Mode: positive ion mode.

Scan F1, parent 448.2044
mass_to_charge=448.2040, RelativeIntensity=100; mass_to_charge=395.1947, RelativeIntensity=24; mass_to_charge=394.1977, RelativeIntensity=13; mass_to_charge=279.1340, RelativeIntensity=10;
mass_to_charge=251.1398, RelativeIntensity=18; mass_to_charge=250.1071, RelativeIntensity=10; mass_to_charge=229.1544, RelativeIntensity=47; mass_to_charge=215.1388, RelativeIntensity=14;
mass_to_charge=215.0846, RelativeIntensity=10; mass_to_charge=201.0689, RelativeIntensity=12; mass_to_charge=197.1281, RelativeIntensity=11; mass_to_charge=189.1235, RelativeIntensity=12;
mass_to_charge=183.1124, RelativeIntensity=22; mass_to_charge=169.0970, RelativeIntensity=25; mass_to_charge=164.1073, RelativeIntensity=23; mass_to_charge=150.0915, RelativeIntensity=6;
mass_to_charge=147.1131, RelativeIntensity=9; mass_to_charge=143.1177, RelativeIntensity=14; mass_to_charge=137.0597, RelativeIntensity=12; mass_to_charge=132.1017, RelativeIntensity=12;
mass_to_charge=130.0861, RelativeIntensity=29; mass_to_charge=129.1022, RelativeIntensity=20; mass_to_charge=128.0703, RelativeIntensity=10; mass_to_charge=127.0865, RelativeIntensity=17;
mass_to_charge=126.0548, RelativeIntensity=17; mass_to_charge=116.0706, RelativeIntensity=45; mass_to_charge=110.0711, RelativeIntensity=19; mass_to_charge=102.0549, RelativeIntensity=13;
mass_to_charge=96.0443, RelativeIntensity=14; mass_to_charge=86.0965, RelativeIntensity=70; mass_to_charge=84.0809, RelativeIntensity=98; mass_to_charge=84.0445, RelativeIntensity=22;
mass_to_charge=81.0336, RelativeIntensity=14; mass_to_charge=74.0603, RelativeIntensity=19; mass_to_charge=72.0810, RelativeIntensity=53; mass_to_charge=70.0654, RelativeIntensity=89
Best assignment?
Fragments with one fitting formula: 164.1073 C10H14NO+, 150.0915 C9H12NO+, 116.0706 C5H10NO2+, 102.0549 C4H8NO2+, 86.0965 C5H12N+, 84.0809 C5H10N+, 84.0445 C4H6NO+, 74.0603 C3H8NO+, 72.0810 C4H10N+, 70.0654 C4H8N+. Possible markers: 86.0965 (leucine or isoleucine immonium), 84.0809 (lysine or pipecolate immonium), 84.0445 (glutamate or glutamine fragment). Formula: undetermined. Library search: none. RT = 0.7 min

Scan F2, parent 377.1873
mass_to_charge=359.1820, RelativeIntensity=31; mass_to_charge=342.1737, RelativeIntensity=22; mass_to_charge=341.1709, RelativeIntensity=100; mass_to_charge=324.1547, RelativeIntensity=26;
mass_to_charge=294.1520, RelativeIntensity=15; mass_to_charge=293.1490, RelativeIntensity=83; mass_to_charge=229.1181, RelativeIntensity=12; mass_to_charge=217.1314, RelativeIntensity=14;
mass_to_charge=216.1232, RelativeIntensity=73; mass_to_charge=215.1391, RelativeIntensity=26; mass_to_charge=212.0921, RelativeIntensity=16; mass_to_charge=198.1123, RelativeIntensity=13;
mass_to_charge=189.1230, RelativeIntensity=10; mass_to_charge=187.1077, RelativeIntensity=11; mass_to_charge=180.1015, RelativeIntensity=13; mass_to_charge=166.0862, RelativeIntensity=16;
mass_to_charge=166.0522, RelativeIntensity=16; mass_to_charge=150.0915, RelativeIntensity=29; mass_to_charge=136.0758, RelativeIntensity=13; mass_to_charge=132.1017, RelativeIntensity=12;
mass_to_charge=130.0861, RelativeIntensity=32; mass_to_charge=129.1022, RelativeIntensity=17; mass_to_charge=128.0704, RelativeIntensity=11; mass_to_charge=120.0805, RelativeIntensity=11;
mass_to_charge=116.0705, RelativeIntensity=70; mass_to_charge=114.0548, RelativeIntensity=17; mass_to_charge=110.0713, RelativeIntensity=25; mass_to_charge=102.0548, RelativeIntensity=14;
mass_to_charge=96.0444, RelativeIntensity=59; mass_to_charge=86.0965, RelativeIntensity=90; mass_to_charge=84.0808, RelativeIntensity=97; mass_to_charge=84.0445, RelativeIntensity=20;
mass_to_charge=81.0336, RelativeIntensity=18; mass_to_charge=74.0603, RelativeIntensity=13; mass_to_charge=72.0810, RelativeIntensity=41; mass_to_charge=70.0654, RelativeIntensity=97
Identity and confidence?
Fragments with one fitting formula: 150.0915 C9H12NO+, 136.0758 C8H10NO+, 120.0805 C8H10N+, 116.0705 C5H10NO2+, 114.0548 C5H8NO2+, 102.0548 C4H8NO2+, 86.0965 C5H12N+, 84.0808 C5H10N+, 84.0445 C4H6NO+, 81.0336 C5H5O+, 74.0603 C3H8NO+, 72.0810 C4H10N+, 70.0654 C4H8N+. Possible markers: 86.0965 (leucine or isoleucine immonium), 84.0808 (lysine or pipecolate immonium), 84.0445 (glutamate or glutamine fragment). Formula: undetermined. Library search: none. RT = 0.7 min

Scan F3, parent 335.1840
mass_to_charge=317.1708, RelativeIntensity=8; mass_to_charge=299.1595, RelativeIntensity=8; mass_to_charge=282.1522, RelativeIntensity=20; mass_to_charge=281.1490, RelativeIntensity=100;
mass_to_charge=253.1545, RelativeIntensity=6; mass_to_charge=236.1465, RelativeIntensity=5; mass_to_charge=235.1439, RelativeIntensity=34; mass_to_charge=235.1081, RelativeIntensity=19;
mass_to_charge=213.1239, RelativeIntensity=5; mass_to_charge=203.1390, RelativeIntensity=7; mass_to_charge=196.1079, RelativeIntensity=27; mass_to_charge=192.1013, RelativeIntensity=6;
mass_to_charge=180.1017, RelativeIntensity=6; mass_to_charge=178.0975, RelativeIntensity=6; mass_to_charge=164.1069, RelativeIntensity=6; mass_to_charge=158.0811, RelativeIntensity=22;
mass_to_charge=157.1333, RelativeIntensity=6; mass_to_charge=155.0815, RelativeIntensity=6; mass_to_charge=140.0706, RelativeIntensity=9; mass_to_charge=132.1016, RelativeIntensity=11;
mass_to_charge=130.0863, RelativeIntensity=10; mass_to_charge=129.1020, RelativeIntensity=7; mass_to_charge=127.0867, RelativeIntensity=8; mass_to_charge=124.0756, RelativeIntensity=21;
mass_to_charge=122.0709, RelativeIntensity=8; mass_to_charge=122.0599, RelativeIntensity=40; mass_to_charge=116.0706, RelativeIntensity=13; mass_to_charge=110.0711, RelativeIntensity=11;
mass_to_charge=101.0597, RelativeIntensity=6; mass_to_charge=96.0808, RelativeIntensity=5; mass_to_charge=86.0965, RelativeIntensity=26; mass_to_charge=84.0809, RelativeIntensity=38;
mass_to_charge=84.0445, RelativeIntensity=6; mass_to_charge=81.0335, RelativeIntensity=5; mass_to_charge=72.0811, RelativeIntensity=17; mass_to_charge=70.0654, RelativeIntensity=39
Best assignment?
Fragments with one fitting formula: 127.0867 C6H11N2O+, 122.0709 C6H8N3+, 116.0706 C5H10NO2+, 86.0965 C5H12N+, 84.0809 C5H10N+, 84.0445 C4H6NO+, 72.0811 C4H10N+, 70.0654 C4H8N+. Possible markers: 86.0965 (leucine or isoleucine immonium), 84.0809 (lysine or pipecolate immonium), 70.0654 (proline immonium). Tentative formulas, best first: C15H23N6O3+ 0.19. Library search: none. RT = 0.7 min

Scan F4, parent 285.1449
mass_to_charge=285.1465, RelativeIntensity=25, ann=C13H21N2O5+ precursor; mass_to_charge=267.1397, RelativeIntensity=18; mass_to_charge=267.0971, RelativeIntensity=30; mass_to_charge=266.1380, RelativeIntensity=55;
mass_to_charge=250.0907, RelativeIntensity=19; mass_to_charge=249.0867, RelativeIntensity=100; mass_to_charge=248.1273, RelativeIntensity=9; mass_to_charge=241.1180, RelativeIntensity=14, ann=C11H17N2O4+ loss of C2H4O;
mass_to_charge=239.1388, RelativeIntensity=17, ann=C12H19N2O3+ loss of CH2O2; mass_to_charge=221.1278, RelativeIntensity=18, ann=C12H17N2O2+ loss of CH2O2 + H2O; mass_to_charge=221.0921, RelativeIntensity=21, ann=C11H13N2O3+ loss of C2H8O2; mass_to_charge=203.0815, RelativeIntensity=42, ann=C11H11N2O2+ loss of C2H10O3;
mass_to_charge=188.0706, RelativeIntensity=18, ann=C11H10NO2+ loss of C2H11NO3; mass_to_charge=176.0978, RelativeIntensity=12; mass_to_charge=171.1132, RelativeIntensity=8, ann=C8H15N2O2+; mass_to_charge=167.0703, RelativeIntensity=25, ann=C9H11O3+;
mass_to_charge=156.0769, RelativeIntensity=8; mass_to_charge=143.1178, RelativeIntensity=31, ann=C7H15N2O+; mass_to_charge=141.1025, RelativeIntensity=9, ann=C7H13N2O+; mass_to_charge=138.0188, RelativeIntensity=8, ann=C6H4NO3+;
mass_to_charge=134.0963, RelativeIntensity=30, ann=C9H12N+; mass_to_charge=130.0862, RelativeIntensity=23; mass_to_charge=129.1022, RelativeIntensity=9, ann=C6H13N2O+; mass_to_charge=128.0708, RelativeIntensity=12, ann=C6H10NO2+;
mass_to_charge=118.0862, RelativeIntensity=18, ann=C5H12NO2+; mass_to_charge=116.0705, RelativeIntensity=79, ann=C5H10NO2+; mass_to_charge=110.0713, RelativeIntensity=13; mass_to_charge=105.0698, RelativeIntensity=23, ann=C8H9+;
mass_to_charge=101.0597, RelativeIntensity=10, ann=C5H9O2+; mass_to_charge=86.0965, RelativeIntensity=29, ann=C5H12N+; mass_to_charge=84.0808, RelativeIntensity=88, ann=C5H10N+; mass_to_charge=84.0443, RelativeIntensity=8, ann=C4H6NO+;
mass_to_charge=82.0652, RelativeIntensity=8, ann=C5H8N+; mass_to_charge=81.0337, RelativeIntensity=9, ann=C5H5O+; mass_to_charge=72.0810, RelativeIntensity=39, ann=C4H10N+; mass_to_charge=70.0654, RelativeIntensity=67, ann=C4H8N+
Best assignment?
Likely formula C13H20N2O5 ([M+H]+, ion C13H21N2O5+). This scan alone may not settle the call. RT = 0.7 min

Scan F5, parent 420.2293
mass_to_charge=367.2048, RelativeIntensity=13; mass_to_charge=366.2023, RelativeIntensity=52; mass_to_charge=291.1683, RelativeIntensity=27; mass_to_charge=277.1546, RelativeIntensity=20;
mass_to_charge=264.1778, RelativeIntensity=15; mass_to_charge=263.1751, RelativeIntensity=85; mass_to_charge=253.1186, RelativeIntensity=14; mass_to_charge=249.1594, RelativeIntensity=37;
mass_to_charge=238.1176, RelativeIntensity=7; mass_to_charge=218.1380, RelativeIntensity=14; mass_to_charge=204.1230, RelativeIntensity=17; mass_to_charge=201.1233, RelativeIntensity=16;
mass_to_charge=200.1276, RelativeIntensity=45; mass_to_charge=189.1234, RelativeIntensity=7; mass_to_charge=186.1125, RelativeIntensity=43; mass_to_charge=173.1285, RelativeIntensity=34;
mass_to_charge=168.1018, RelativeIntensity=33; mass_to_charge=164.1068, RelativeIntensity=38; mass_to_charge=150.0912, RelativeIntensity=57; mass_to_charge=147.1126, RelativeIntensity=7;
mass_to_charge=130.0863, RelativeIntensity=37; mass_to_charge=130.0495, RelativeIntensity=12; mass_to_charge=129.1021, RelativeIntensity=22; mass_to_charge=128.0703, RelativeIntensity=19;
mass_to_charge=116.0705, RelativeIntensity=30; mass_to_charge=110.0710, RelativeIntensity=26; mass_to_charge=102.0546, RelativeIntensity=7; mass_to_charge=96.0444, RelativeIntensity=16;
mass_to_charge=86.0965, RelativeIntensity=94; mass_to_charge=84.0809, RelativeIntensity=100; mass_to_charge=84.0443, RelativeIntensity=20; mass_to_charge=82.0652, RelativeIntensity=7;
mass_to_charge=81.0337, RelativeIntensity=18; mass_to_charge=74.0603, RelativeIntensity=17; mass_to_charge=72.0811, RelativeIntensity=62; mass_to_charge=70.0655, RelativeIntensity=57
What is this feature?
Fragments with one fitting formula: 147.1126 C6H15N2O2+, 130.0495 C5H8NO3+, 116.0705 C5H10NO2+, 102.0546 C4H8NO2+, 86.0965 C5H12N+, 84.0809 C5H10N+, 84.0443 C4H6NO+, 82.0652 C5H8N+, 81.0337 C5H5O+, 74.0603 C3H8NO+, 72.0811 C4H10N+, 70.0655 C4H8N+. Possible markers: 86.0965 (leucine or isoleucine immonium), 84.0809 (lysine or pipecolate immonium), 84.0443 (glutamate or glutamine fragment). Formula: undetermined. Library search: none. RT = 0.7 min

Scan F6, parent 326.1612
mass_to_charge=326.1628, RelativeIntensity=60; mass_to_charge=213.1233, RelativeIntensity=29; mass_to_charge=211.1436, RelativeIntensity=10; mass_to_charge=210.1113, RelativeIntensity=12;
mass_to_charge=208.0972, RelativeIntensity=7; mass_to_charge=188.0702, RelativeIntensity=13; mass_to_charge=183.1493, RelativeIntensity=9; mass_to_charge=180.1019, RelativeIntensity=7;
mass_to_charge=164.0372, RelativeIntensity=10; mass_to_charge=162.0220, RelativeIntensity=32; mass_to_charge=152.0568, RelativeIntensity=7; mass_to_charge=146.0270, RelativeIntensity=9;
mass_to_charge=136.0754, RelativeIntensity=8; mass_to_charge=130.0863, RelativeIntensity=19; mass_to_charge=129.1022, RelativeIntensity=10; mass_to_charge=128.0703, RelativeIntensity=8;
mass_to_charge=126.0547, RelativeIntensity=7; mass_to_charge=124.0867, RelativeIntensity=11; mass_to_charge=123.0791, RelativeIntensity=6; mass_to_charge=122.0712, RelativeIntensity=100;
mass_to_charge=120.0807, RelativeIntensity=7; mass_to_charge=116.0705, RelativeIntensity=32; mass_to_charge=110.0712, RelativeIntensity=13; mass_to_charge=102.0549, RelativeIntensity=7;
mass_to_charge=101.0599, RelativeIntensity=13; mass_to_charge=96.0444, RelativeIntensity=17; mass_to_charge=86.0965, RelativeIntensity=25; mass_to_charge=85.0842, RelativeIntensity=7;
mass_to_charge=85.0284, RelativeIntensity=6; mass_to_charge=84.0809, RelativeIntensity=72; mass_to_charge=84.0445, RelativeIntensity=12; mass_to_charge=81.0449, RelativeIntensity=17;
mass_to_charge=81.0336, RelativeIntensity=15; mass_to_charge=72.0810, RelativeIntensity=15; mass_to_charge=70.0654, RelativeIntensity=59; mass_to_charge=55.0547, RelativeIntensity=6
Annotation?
Fragments with one fitting formula: 120.0807 C8H10N+, 116.0705 C5H10NO2+, 102.0549 C4H8NO2+, 101.0599 C5H9O2+, 86.0965 C5H12N+, 85.0284 C4H5O2+, 84.0809 C5H10N+, 84.0445 C4H6NO+, 81.0449 C4H5N2+, 81.0336 C5H5O+, 72.0810 C4H10N+, 70.0654 C4H8N+, 55.0547 C4H7+. Possible markers: 86.0965 (leucine or isoleucine immonium), 84.0809 (lysine or pipecolate immonium), 70.0654 (proline immonium). Tentative formulas, best first: C17H20N5O2+ 0.11. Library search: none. RT = 0.7 min

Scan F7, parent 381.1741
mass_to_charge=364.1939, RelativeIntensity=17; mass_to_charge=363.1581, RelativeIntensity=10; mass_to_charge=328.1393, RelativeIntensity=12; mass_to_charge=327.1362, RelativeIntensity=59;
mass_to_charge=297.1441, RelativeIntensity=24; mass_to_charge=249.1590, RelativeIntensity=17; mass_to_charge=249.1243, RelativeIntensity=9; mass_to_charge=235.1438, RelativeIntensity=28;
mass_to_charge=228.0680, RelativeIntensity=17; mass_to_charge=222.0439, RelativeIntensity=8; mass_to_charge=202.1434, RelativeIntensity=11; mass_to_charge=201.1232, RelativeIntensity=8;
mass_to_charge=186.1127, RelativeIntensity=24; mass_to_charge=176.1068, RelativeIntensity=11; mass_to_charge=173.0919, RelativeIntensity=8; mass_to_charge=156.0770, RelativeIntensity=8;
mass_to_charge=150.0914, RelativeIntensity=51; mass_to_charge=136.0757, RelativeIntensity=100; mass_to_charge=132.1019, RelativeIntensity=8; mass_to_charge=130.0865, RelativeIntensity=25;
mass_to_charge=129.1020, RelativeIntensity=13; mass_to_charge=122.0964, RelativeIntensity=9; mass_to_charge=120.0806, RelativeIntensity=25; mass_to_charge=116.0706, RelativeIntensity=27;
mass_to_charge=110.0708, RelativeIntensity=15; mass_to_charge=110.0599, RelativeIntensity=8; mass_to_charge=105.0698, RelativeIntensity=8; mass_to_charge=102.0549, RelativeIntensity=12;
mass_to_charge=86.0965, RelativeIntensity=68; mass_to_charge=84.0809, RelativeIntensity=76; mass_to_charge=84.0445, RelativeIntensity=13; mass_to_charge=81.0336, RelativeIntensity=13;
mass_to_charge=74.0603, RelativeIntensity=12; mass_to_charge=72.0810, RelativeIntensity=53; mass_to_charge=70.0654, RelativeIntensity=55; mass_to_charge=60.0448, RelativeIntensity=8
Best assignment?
Fragments with one fitting formula: 122.0964 C8H12N+, 120.0806 C8H10N+, 116.0706 C5H10NO2+, 110.0708 C5H8N3+, 105.0698 C8H9+, 102.0549 C4H8NO2+, 86.0965 C5H12N+, 84.0809 C5H10N+, 84.0445 C4H6NO+, 74.0603 C3H8NO+, 72.0810 C4H10N+, 70.0654 C4H8N+, 60.0448 C2H6NO+. Possible markers: 120.0806 (phenylalanine immonium), 110.0708 (histidine immonium), 86.0965 (leucine or isoleucine immonium). Formula: undetermined. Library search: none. RT = 0.7 min

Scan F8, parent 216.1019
mass_to_charge=216.1027, RelativeIntensity=18, ann=C13H14NO2+ precursor; mass_to_charge=198.1123, RelativeIntensity=16; mass_to_charge=138.0913, RelativeIntensity=7; mass_to_charge=122.0680, RelativeIntensity=10;
mass_to_charge=121.0648, RelativeIntensity=100, ann=C8H9O+ loss of C5H5NO; mass_to_charge=96.0444, RelativeIntensity=26, ann=C5H6NO+; mass_to_charge=86.0965, RelativeIntensity=5; mass_to_charge=84.0808, RelativeIntensity=7, ann=C5H10N+;
mass_to_charge=72.0810, RelativeIntensity=4
Identity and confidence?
Best ion formula, uncertain: C13H14NO2+. RT = 0.7 min

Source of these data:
Source: Mus musculus
Acquired on: Q Exactive
Method: C18 UHPLC, Q Exactive, positive mode
Strain: C57BL/6N
Material: feces
Data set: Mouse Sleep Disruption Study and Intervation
